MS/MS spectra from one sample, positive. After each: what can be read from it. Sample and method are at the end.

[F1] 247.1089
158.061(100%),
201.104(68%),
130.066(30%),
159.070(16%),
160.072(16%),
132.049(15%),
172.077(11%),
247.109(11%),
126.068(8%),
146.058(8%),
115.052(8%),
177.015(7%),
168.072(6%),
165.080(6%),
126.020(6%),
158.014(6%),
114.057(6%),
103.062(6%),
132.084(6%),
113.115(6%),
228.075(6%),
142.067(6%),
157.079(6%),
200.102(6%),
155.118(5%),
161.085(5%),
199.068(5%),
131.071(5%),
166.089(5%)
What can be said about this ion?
Neutral losses: CH2O2 to 201.104, C2H5NO2 to 172.077. Observed at 45 s.

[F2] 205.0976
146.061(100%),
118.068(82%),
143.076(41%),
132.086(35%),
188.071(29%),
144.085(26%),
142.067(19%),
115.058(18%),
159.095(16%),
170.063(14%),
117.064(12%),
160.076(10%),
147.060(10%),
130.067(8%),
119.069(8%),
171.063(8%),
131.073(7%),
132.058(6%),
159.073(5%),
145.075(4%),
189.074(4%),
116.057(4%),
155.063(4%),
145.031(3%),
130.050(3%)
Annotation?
Ion formula probably C11H13N2O2+. This scan alone may not settle the call. Some main peaks are unassigned, so the spectrum may be mixed. Observed at 47 s.

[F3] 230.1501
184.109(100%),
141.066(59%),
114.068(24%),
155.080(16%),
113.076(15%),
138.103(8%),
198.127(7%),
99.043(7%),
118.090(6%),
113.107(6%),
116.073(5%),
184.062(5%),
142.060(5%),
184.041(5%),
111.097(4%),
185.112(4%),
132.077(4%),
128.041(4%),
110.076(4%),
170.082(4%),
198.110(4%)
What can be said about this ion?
Ion formula probably C10H20N3O3+. The call may need more than this one scan. Observed at 48 s.

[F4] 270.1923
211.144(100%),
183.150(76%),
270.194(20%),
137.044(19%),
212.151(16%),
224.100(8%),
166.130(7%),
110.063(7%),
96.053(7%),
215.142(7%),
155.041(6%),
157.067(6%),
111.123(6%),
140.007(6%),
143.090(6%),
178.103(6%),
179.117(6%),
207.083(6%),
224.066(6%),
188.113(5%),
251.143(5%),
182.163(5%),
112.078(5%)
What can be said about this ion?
Likely formula C12H23N5O2 ([M+H]+, ion C12H24N5O2+). Class: Carboxylic acids and derivatives. Observed at 55 s.
Possible structures for C12H23N5O2 [M+H]+ (probability): cyclo(L-Leu-Arg), CC(C)CC1NC(=O)C(CCCNC(=N)N)NC1=O 0.45 | CCC(C)C1NC(=O)C(CCCNC(=N)N)NC1=O (in silico) 0.08 | not listed 0.47
Peak formulas, by exact mass: 183.150 C10H19N2O+ loss of C2H5N3O | 188.113 C6H14N5O2+ loss of C6H10 | 211.144 C11H19N2O2+ loss of CH5N3 | 270.194 C12H24N5O2+ precursor

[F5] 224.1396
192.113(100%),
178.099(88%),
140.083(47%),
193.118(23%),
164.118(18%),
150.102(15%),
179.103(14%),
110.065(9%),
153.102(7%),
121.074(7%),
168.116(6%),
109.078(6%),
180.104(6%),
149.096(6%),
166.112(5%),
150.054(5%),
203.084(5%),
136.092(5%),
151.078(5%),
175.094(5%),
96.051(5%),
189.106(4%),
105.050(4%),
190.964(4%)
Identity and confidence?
Neutral losses: CH4O to 192.113, C2H6O to 178.099. Small ions: 164.118 C9H14N3+, 150.102 C8H12N3+, 149.096 C10H13O+. Observed at 139 s.

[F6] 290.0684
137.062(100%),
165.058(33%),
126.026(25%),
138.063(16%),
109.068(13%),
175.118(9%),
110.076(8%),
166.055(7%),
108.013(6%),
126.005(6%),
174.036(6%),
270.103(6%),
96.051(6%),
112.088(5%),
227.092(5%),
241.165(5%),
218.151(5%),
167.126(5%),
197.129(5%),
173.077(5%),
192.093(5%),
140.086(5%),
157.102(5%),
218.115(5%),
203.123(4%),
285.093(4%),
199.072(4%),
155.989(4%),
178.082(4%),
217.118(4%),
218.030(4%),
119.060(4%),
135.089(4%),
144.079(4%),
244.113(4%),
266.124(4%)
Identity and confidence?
The ion is C11H16NO6S+. This scan alone may not settle the call. Observed at 163 s.

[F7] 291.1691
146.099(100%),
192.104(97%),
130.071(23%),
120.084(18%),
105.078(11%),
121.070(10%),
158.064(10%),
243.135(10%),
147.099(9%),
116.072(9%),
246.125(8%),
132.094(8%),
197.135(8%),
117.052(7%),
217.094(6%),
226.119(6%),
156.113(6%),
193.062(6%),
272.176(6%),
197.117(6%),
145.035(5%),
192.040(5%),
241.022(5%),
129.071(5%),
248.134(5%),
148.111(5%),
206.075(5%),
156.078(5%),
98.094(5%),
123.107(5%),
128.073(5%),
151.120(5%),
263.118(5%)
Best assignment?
Ion formula probably C16H23N2O3+. Some main peaks are unassigned, so the spectrum may be mixed. Observed at 186 s.

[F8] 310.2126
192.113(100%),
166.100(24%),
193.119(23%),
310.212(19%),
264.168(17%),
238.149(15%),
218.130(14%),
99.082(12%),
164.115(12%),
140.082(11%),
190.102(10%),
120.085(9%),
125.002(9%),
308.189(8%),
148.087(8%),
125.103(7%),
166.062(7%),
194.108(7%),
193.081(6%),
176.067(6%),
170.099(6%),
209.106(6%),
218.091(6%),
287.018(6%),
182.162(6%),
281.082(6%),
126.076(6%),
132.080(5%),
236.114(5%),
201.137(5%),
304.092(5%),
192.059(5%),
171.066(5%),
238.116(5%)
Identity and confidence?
Small ions: 140.082 C6H10N3O+, 132.080 C9H10N+. Observed at 226 s.

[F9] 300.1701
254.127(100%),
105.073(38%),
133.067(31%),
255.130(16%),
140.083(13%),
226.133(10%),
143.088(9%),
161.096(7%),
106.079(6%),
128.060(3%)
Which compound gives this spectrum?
Ion formula probably C17H22N3O2+. Observed at 232 s.

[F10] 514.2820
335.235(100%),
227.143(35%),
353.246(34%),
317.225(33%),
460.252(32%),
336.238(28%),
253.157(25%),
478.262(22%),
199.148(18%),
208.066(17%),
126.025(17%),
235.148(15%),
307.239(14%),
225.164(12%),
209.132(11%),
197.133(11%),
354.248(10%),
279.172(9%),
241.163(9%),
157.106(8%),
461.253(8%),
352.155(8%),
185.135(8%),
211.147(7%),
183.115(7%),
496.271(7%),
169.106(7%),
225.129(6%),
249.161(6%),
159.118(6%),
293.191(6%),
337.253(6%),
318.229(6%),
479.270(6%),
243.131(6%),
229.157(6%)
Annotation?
Tentatively 7-oxo-taurodeoxycholate, CC(CCC(=O)NCCS(=O)(=O)O)C1CCC2C3C(=O)CC4CC(O)CCC4(C)C3CC(O)C12C (C26H43NO7S, [M+H]+). Observed at 240 s.
Possible structures for C26H43NO7S [M+H]+ (probability): 7-oxo-taurodeoxycholate, CC(CCC(=O)NCCS(=O)(=O)O)C1CCC2C3C(=O)CC4CC(O)CCC4(C)C3CC(O)C12C 0.69 | not listed 0.31
Peak formulas, by exact mass: 185.135 C11H21S+ | 197.133 C15H17+ | 199.148 C15H19+ | 209.132 C16H17+ | 211.147 C16H19+ | 225.164 C17H21+ | 227.143 C16H19O+ | 235.148 C18H19+ | 241.163 C14H25OS+ | 253.157 C18H21O+ | 317.225 C24H29+ | 335.235 C24H31O+ | 337.253 C24H33O+ | 353.246 C24H33O2+ | 460.252 C26H38NO4S+ loss of 3 H2O | 478.262 C26H40NO5S+ loss of 2 H2O | 496.271 C26H42NO6S+ loss of H2O

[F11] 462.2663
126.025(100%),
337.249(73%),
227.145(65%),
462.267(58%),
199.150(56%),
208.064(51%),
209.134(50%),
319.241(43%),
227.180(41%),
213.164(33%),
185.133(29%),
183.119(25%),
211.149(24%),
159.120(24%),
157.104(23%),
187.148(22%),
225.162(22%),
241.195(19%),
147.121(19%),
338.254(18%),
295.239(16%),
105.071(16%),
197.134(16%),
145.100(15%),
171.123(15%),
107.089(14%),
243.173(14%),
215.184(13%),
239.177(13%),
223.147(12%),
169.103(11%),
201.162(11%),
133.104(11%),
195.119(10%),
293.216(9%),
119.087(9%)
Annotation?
Ion formula probably C26H40NO4S+. Observed at 250 s.
Peak formulas, by exact mass: 133.104 C7H17S+ | 147.121 C8H19S+ | 157.104 C9H17S+ | 159.120 C9H19S+ | 183.119 C11H19S+ | 185.133 C14H17+ | 187.148 C14H19+ | 195.119 C12H19S+ | 199.150 C12H23S+ | 208.064 C7H14NO4S+ | 211.149 C16H19+ | 213.164 C16H21+ | 223.147 C17H19+ | 227.145 C13H23OS+ | 227.180 C17H23+ | 241.195 C18H25+ | 243.173 C17H23O+ | 293.216 C15H33O3S+ | 319.241 C24H31+ | 462.267 C26H40NO4S+ precursor

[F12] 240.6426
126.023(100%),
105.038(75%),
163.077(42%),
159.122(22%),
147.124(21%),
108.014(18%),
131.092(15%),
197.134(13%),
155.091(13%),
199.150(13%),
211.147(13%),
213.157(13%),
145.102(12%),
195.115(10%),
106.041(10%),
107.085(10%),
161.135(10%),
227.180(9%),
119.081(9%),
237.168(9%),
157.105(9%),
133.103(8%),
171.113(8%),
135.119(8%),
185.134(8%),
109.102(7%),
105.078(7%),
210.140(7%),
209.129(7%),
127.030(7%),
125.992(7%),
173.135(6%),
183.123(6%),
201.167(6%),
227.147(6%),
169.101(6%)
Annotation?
Not annotated. Observed at 257 s.

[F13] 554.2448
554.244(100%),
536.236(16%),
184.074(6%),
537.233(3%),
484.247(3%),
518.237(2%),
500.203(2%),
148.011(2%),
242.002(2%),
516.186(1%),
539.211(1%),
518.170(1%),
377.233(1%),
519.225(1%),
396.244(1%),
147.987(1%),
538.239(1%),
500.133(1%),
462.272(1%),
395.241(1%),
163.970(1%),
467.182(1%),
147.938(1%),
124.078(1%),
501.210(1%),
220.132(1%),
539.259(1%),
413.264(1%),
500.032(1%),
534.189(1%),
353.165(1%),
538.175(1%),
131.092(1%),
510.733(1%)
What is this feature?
Neutral losses: H2O to 536.236. Tentative formulas, best first: C27H37N3NaO8+ 0.34. Observed at 259 s.

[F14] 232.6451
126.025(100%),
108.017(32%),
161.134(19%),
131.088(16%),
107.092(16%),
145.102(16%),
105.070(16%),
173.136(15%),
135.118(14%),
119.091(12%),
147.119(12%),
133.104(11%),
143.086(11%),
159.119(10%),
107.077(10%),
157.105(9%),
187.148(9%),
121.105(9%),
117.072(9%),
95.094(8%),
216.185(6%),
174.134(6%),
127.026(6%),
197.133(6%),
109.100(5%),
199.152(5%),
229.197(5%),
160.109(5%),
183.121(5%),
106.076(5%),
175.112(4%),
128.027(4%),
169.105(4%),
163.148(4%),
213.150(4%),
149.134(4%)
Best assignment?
Unassigned. Observed at 278 s.

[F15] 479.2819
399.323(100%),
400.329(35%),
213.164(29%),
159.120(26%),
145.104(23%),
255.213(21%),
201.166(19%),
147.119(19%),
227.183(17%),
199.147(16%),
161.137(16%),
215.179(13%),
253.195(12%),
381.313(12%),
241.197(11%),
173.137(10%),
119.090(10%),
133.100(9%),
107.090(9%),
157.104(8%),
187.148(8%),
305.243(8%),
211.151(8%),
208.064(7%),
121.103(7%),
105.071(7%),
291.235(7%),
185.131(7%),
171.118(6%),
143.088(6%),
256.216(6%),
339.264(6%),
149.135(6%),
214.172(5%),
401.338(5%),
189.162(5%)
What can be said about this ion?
Likely formula C27H46O7S ([M+H-2H2O]+, ion C27H43O5S+). Observed at 286 s.
Peak formulas, by exact mass: 145.104 C8H17S+ | 157.104 C9H17S+ | 159.120 C9H19S+ | 171.118 C13H15+ | 173.137 C10H21S+ | 187.148 C14H19+ | 199.147 C15H19+ | 201.166 C12H25S+ | 211.151 C13H23S+ | 213.164 C16H21+ | 215.179 C16H23+ | 227.183 C14H27S+ | 253.195 C19H25+ | 255.213 C16H31S+ | 291.235 C16H35O2S+ | 381.313 C27H41O+ loss of H2O4S

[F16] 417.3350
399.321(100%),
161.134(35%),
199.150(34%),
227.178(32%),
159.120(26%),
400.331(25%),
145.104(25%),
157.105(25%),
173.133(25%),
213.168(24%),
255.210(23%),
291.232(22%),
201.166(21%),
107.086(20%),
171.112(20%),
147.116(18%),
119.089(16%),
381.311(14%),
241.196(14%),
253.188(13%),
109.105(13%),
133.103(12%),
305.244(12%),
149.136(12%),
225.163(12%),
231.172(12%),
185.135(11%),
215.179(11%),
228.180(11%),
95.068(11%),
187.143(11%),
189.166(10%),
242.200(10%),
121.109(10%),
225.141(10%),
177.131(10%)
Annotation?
The ion is C27H45O3+. Observed at 286 s.

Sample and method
Source given for the study: animalia
Mass spectrometer: maXis
Preparation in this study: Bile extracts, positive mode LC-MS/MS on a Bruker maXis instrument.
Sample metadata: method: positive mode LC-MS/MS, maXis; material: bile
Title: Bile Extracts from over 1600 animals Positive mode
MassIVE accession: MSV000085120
